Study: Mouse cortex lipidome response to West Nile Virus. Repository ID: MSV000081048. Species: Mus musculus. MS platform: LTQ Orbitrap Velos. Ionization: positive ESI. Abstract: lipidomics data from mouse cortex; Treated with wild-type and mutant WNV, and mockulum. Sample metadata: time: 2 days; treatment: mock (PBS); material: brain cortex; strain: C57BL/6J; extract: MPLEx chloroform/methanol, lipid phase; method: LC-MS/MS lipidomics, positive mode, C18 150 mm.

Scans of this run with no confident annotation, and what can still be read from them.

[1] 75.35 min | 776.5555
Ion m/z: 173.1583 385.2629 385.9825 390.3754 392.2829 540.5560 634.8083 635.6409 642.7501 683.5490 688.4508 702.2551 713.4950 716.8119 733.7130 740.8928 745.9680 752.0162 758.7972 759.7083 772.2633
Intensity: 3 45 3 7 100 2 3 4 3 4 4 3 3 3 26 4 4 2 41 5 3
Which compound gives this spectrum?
Probably PE 40:5, C45H80NO8P, as [M+H-H2O]+.

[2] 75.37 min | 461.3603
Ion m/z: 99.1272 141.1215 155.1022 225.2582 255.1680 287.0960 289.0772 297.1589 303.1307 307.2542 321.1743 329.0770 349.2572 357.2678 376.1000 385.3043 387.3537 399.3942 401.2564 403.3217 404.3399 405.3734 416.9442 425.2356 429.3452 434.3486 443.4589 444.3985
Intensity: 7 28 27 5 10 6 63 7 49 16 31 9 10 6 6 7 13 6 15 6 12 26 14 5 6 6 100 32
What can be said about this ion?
Tentative composition C29H49O4+. This scan alone may not settle the call. Much of the strong signal is not assigned to this ion.

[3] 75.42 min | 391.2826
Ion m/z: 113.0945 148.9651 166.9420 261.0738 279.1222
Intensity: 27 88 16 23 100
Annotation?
Tentative composition C24H39O4+. This scan alone may not settle the call. Much of the strong signal is not assigned to this ion.

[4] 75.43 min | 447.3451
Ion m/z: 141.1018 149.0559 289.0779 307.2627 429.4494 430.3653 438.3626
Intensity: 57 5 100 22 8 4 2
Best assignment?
Tentative composition C28H47O4+. This scan alone may not settle the call. Much of the strong signal is not assigned to this ion.

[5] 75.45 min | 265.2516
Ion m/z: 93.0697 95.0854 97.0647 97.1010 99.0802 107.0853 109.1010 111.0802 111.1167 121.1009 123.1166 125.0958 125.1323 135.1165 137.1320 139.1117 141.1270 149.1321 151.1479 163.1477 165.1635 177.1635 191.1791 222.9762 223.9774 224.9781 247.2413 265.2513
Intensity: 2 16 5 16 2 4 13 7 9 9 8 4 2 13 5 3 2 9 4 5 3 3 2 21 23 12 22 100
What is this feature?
The ion is C18H33O+. Likely class: Fatty Acyls. (p = 1.00).
Peak formulas, by exact mass: 93.0697 C7H9+; 95.0854 C7H11+; 97.0647 C6H9O+; 97.1010 C7H13+; 99.0802 C6H11O+; 107.0853 C8H11+; 109.1010 C8H13+; 111.0802 C7H11O+; 111.1167 C8H15+; 121.1009 C9H13+; 123.1166 C9H15+; 125.0958 C8H13O+; 125.1323 C9H17+; 135.1165 C10H15+; 137.1320 C10H17+; 139.1117 C9H15O+; 141.1270 C9H17O+; 149.1321 C11H17+; 151.1479 C11H19+; 163.1477 C12H19+; 165.1635 C12H21+; 177.1635 C13H21+ (C5H12O lost); 191.1791 C14H23+ (C4H10O lost); 247.2413 C18H31+ (H2O lost); 265.2513 C18H33O+ precursor

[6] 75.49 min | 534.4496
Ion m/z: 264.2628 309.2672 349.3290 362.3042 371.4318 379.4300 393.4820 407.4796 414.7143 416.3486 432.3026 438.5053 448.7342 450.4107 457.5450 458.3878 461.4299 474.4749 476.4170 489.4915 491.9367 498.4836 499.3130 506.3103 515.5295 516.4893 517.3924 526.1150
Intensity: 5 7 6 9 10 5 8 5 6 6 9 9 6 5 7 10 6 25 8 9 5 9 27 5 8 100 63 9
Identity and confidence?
Tentative composition C33H60NO4+. This scan alone may not settle the call. Much of the strong signal is not assigned to this ion.

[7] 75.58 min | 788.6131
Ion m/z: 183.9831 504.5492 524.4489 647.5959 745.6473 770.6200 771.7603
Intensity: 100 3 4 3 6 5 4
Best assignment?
Tentative composition C44H87NO8P+. This scan alone may not settle the call.

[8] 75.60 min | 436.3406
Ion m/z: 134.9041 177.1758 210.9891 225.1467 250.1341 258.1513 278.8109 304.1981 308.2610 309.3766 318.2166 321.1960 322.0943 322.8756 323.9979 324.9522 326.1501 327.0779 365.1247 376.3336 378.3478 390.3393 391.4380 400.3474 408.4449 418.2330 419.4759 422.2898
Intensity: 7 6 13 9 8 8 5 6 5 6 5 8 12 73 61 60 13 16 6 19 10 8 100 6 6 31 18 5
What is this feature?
Tentative composition C26H46NO4+. This scan alone may not settle the call. Much of the strong signal is not assigned to this ion.

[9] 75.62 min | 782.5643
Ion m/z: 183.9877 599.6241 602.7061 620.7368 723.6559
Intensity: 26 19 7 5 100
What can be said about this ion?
Tentative composition C44H81NO8P+. This scan alone may not settle the call. Much of the strong signal is not assigned to this ion.

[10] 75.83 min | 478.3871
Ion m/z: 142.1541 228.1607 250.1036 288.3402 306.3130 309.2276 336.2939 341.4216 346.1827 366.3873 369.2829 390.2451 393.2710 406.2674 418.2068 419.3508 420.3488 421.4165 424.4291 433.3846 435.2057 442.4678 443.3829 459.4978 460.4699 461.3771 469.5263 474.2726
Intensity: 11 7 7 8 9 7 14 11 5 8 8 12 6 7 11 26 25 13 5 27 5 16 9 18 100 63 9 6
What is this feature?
Tentative composition C29H52NO4+.

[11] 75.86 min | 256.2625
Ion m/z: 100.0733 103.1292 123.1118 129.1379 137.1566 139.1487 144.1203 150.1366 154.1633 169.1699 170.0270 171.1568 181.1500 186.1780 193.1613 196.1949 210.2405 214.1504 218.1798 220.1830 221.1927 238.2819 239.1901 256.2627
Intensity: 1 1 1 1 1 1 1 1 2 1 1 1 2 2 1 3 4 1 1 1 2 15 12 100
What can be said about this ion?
Tentative composition C16H34NO+. This scan alone may not settle the call.

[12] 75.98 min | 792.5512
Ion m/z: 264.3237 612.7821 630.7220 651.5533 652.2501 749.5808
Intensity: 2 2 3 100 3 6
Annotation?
Tentative composition C45H79NO8P+.

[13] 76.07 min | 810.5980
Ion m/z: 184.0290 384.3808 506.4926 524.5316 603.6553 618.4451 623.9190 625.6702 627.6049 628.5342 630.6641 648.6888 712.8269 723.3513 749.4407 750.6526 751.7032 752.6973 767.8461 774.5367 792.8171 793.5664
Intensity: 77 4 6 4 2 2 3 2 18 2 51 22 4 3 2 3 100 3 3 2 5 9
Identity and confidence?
Tentative composition C46H85NO8P+. Much of the strong signal is not assigned to this ion.

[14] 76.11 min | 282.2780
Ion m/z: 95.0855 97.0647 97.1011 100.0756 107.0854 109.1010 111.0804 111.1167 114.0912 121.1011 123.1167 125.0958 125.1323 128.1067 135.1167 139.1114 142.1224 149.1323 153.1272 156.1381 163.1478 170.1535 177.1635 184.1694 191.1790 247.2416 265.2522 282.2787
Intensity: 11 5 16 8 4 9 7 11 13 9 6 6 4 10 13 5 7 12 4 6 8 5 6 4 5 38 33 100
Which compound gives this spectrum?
A weak lead: FA 18:1 amide, C18H35NO, [M+H]+. (p = 0.53).
Peak formulas, by exact mass: 95.0855 C7H11+; 97.0647 C6H9O+; 97.1011 C7H13+; 100.0756 C5H10NO+; 107.0854 C8H11+; 109.1010 C8H13+; 111.0804 C7H11O+; 111.1167 C8H15+; 114.0912 C6H12NO+; 121.1011 C9H13+; 123.1167 C9H15+; 125.0958 C8H13O+; 125.1323 C9H17+; 128.1067 C7H14NO+; 135.1167 C10H15+; 139.1114 C9H15O+; 142.1224 C8H16NO+; 149.1323 C11H17+; 153.1272 C10H17O+; 156.1381 C9H18NO+; 170.1535 C10H20NO+; 184.1694 C11H22NO+ (C7H14 lost); 247.2416 C18H31+ (H2O + NH3 lost); 265.2522 C18H33O+ (NH3 lost); 282.2787 C18H36NO+ precursor

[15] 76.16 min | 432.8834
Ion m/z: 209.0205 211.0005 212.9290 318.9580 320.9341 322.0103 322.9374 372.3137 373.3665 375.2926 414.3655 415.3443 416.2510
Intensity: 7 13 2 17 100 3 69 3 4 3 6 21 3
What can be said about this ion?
Likely inorganic or metal-containing ion. (p = 0.80)

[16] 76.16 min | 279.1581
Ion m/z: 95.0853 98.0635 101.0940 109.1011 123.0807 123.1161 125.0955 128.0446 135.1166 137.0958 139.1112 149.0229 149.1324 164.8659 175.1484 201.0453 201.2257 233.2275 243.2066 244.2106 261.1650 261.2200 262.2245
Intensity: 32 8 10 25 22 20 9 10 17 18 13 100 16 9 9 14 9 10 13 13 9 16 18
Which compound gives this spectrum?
Ion C16H23O4+, likely [M+H]+ of C16H22O4; structure open. Likely class: Benzene and substituted derivatives. (p = 0.82).
Peak formulas, by exact mass: 95.0853 C7H11+; 109.1011 C8H13+; 123.0807 C8H11O+; 123.1161 C9H15+; 125.0955 C8H13O+; 135.1166 C10H15+; 137.0958 C9H13O+; 139.1112 C9H15O+; 149.0229 C8H5O3+; 149.1324 C11H17+; 175.1484 C13H19+
Possible structures for C16H22O4 [M+H]+ (probability): Dibutyl phthalate, CCCCOC(=O)c1ccccc1C(=O)OCCCC, p=0.10; Octyl hydrogen phthalate, CCCCCCCCOC(=O)c1ccccc1C(=O)O, p=0.03; Diisobutyl phthalate, CC(C)COC(=O)c1ccccc1C(=O)OCC(C)C, p=0.03; something else, p=0.84

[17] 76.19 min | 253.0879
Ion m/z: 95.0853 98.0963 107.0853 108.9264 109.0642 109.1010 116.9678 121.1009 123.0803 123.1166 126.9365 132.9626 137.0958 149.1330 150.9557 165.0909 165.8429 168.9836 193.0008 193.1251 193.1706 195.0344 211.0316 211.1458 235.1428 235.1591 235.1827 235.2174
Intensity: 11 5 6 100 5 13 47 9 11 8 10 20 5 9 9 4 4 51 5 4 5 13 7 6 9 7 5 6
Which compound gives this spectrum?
Fragments with one fitting formula: 137.0958 C9H13O+, 123.1166 C9H15+, 123.0803 C8H11O+, 121.1009 C9H13+, 109.1010 C8H13+, 107.0853 C8H11+, 95.0853 C7H11+.

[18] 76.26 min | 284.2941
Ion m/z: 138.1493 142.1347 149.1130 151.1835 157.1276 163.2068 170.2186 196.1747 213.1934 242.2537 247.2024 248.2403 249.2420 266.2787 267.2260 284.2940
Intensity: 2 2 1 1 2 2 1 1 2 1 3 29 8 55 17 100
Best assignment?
Tentative composition C18H38NO+.

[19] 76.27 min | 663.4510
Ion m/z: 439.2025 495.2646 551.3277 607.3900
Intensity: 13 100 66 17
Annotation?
[M+H]+ of C42H63O4P, probably Tris(2,4-di-tert-butylphenyl)phosphate, CC(C)(C)c1ccc(OP(=O)(Oc2ccc(C(C)(C)C)cc2C(C)(C)C)Oc2ccc(C(C)(C)C)cc2C(C)(C)C)c(C(C)(C)C)c1. Likely class: Organic phosphoric acids and derivatives. (p = 0.80).
Peak formulas, by exact mass: 439.2025 C26H32O4P+; 495.2646 C30H40O4P+; 551.3277 C34H48O4P+; 607.3900 C38H56O4P+ (C4H8 lost)
Possible structures for C42H63O4P [M+H]+ (probability): Tris(2,4-di-tert-butylphenyl)phosphate, CC(C)(C)c1ccc(OP(=O)(Oc2ccc(C(C)(C)C)cc2C(C)(C)C)Oc2ccc(C(C)(C)C)cc2C(C)(C)C)c(C(C)(C)C)c1, p=0.80; tris(3,5-ditert-butylphenyl) phosphate, CC(C)(C)c1cc(OP(=O)(Oc2cc(C(C)(C)C)cc(C(C)(C)C)c2)Oc2cc(C(C)(C)C)cc(C(C)(C)C)c2)cc(C(C)(C)C)c1, p=0.04; something else, p=0.16
